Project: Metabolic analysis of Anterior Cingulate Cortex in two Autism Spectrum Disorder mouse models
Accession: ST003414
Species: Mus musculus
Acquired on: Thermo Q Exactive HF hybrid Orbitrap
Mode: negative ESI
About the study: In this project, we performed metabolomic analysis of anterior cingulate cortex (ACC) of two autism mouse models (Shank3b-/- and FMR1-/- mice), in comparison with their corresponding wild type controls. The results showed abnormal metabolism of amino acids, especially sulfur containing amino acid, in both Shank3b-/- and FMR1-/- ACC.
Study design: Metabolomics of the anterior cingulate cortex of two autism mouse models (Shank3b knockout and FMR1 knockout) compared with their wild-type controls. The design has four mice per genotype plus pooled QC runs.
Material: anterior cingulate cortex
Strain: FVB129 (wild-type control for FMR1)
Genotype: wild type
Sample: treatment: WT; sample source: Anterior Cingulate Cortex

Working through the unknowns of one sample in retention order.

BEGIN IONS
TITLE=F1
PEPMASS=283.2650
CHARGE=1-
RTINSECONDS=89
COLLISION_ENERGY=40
59.0138 1 C2H3O2-
151.0266 1
283.2650 100 C18H35O2- precursor
END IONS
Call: C18H35O2-; most likely C18H36O2 as [M-H]-. No structure assigned. This scan alone may not settle the call. Confidence 0.82.

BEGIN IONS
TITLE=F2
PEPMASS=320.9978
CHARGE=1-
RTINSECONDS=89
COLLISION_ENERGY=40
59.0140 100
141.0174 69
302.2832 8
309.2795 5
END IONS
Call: Probably not a sample metabolite as such: salt cluster ion, C6H12O10PNa2-. Confidence 0.96.

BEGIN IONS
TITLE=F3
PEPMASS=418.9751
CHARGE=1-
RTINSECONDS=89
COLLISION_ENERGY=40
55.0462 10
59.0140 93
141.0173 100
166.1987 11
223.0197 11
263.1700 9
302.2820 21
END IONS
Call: Probably not a sample metabolite as such: salt cluster ion, C10H15O10Na2K2-. Confidence 0.88.
